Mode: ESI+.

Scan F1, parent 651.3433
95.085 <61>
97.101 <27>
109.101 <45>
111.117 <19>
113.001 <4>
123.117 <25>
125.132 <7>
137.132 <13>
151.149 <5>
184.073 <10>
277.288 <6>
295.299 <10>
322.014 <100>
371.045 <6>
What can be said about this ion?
By mass alone: 137.132 C10H17+, 125.132 C9H17+, 123.117 C9H15+, 111.117 C8H15+, 109.101 C8H13+, 97.101 C7H13+, 95.085 C7H11+. Eluted at 52.2 min.

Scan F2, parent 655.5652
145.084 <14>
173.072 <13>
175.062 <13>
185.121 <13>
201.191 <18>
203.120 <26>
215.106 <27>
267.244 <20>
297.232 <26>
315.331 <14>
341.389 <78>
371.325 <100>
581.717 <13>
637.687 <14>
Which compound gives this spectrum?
Composition C43H75O4+; not identified further. This scan alone may not settle the call. Much of the strong signal is not assigned to this ion. Eluted at 52.6 min.

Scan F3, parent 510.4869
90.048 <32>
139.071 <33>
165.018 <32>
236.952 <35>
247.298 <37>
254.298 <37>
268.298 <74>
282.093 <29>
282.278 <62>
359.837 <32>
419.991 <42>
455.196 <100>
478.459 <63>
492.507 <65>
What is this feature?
Tentative composition C32H64NO3+. Eluted at 53.0 min.

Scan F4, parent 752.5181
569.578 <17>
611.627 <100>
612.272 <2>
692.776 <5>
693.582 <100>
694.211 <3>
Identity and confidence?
Tentative composition C40H76NNaO8P+. This ion alone may not settle the call. Much of the strong signal is not assigned to this ion. Eluted at 53.2 min.

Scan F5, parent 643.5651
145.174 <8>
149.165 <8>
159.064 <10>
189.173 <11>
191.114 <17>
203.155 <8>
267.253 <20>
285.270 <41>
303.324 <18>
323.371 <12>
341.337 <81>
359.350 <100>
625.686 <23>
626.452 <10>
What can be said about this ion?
Tentative composition C42H75O4+. Eluted at 53.3 min.

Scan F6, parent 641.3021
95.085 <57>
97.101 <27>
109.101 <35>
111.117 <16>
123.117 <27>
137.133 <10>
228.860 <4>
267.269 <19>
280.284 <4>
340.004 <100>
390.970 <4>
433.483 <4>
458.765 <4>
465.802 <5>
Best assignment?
By mass alone: 137.133 C10H17+, 123.117 C9H15+, 111.117 C8H15+, 109.101 C8H13+, 97.101 C7H13+, 95.085 C7H11+. Eluted at 53.4 min.

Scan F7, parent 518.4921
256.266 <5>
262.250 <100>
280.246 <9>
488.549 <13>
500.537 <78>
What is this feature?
Composition C34H64NO2+; not identified further. This scan alone may not settle the call. Eluted at 53.7 min.

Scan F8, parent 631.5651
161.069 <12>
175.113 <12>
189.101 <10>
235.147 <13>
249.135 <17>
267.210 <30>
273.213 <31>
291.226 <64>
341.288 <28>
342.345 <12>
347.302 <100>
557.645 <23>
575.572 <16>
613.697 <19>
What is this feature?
Tentative composition C41H75O4+. Eluted at 53.7 min.

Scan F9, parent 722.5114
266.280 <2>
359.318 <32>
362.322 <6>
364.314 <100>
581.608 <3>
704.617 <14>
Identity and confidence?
Composition C41H73NO7P+; not identified further. This scan alone may not settle the call. Eluted at 54.2 min.

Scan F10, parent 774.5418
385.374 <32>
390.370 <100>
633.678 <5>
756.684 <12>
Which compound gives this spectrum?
Tentative composition C45H77NO7P+. This scan alone may not settle the call. Eluted at 55.8 min.

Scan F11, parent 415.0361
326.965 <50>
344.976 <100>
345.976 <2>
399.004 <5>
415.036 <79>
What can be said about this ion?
Likely inorganic or metal-containing ion. Estimated probability 0.80. Eluted at 55.9 min.

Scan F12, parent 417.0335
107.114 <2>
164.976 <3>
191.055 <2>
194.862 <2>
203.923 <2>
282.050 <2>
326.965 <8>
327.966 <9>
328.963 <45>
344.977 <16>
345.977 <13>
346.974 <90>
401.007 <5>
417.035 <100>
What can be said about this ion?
Likely inorganic or metal-containing ion. Estimated probability 0.80. Eluted at 56.0 min.

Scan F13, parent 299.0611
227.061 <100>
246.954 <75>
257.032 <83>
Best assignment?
Tentative composition C13H16ClN2O2S+. Eluted at 56.0 min.

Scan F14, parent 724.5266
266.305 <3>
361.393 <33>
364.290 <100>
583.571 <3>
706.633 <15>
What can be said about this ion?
Composition C41H75NO7P+; not identified further. Likely class: Glycerophospholipids. This scan alone may not settle the call. Estimated probability 0.98. Eluted at 56.1 min.

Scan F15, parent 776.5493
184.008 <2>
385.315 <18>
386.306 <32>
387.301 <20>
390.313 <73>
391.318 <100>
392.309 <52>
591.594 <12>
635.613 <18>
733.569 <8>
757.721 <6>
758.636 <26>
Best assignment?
Tentative composition C45H77NO7P+. The selected precursor is its M+2 isotope peak. Estimated probability 0.65. Eluted at 56.1 min.

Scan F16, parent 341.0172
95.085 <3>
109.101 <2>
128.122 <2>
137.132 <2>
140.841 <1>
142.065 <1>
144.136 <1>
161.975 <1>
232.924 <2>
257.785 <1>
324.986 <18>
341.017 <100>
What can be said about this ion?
By mass alone: 137.132 C10H17+, 109.101 C8H13+, 95.085 C7H11+. Candidate ion formulas, none certain: C14H14ClN2O2S2+ 0.45. Eluted at 56.2 min.

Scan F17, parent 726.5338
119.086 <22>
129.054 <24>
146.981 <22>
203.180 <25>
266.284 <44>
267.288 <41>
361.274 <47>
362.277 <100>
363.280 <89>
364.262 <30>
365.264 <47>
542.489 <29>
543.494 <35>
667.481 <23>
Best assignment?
Tentative composition C41H75NO7P+. The selected precursor is its M+2 isotope peak. Estimated probability 0.72. Eluted at 56.2 min.

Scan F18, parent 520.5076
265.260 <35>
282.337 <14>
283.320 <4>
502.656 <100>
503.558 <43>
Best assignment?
Composition C34H66NO2+; not identified further. This scan alone may not settle the call. Much of the strong signal is not assigned to this ion. Eluted at 56.3 min.

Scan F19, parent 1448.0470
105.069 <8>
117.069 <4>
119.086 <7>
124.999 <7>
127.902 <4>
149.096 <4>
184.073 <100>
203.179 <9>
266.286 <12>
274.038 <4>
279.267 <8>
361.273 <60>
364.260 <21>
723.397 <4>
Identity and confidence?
Tentatively the lipid PE O-36:5 (C41H74NO7P, [2M+H]+). This ion alone may not settle the call. Estimated probability 0.51. Eluted at 56.3 min.
Peak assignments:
  105.069 C8H9+
  119.086 C9H11+
  124.999 C2H6O4P+
  184.073 C5H15NO4P+
  203.179 C15H23+
  279.267 C19H35O+
  361.273 C23H37O3+
  364.260 C18H39NO4P+

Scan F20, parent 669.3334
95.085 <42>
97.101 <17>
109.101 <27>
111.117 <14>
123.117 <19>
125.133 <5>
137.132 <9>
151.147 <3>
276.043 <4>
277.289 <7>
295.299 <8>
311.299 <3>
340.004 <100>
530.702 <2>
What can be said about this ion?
By mass alone: 137.132 C10H17+, 125.133 C9H17+, 123.117 C9H15+, 111.117 C8H15+, 109.101 C8H13+, 97.101 C7H13+, 95.085 C7H11+. Eluted at 56.8 min.

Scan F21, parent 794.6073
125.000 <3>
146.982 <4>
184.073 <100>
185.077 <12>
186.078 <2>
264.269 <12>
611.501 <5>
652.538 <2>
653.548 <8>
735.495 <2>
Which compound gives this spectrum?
C46H85NO7P+; most likely C46H84NO7P as [M+H]+. No structure assigned. Likely class: Glycerophospholipids. Estimated probability 0.81. Eluted at 57.0 min.
Peak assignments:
  184.073 C5H15NO4P+
  264.269 C18H34N+

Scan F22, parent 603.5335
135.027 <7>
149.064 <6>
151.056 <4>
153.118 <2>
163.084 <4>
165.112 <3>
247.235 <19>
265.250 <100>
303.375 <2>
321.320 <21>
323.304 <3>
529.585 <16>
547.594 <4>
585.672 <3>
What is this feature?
Tentative composition C39H71O4+. Eluted at 57.4 min.

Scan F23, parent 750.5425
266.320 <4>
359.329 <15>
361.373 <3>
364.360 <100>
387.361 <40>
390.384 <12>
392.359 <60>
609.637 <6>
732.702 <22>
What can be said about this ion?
Composition C43H77NO7P+; not identified further. This scan alone may not settle the call. Eluted at 57.7 min.

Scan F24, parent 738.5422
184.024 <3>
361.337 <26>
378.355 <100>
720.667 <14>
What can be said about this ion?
Composition C42H77NO7P+; not identified further. This scan alone may not settle the call. Much of the strong signal is not assigned to this ion. Eluted at 57.7 min.

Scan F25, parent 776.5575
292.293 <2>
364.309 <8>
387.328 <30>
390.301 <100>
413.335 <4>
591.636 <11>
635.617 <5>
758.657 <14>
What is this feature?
Composition C45H79NO7P+; not identified further. Likely class: Glycerophospholipids. This scan alone may not settle the call. Estimated probability 0.98. Eluted at 57.8 min.
Peak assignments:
  390.301 C24H40NO3+

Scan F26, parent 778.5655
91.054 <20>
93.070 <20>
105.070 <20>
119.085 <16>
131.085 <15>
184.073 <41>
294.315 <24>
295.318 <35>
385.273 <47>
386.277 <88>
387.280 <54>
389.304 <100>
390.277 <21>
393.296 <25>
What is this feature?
Tentative composition C45H79NO7P+. The selected precursor is its M+2 isotope peak. Estimated probability 0.62. Eluted at 58.5 min.

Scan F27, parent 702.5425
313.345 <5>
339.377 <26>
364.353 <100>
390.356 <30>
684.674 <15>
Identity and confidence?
Composition C39H77NO7P+; not identified further. This scan alone may not settle the call. Much of the strong signal is not assigned to this ion. Eluted at 58.6 min.

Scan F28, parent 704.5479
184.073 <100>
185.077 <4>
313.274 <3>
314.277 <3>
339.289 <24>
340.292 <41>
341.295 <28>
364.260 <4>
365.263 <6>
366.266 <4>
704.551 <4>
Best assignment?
Tentatively the lipid PE O-34:2 (C39H76NO7P, [M+H]+). The selected precursor is its M+2 isotope peak. Estimated probability 0.50. Eluted at 58.8 min.

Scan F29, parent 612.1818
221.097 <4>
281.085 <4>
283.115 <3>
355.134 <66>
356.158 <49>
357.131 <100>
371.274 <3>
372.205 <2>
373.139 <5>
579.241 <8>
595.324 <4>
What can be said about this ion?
Candidate ion formulas, none certain: C29H30N3O12+ 0.11. Eluted at 59.0 min.

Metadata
Species: Homo sapiens
Acquired on: LTQ Orbitrap Velos
Preparation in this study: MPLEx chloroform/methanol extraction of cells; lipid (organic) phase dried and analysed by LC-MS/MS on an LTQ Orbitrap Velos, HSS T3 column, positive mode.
Material: primary lung fibroblasts
Method: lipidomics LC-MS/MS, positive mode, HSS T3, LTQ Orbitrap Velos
Treatment: icMERS-CoV infection
Time: 48 h
Project: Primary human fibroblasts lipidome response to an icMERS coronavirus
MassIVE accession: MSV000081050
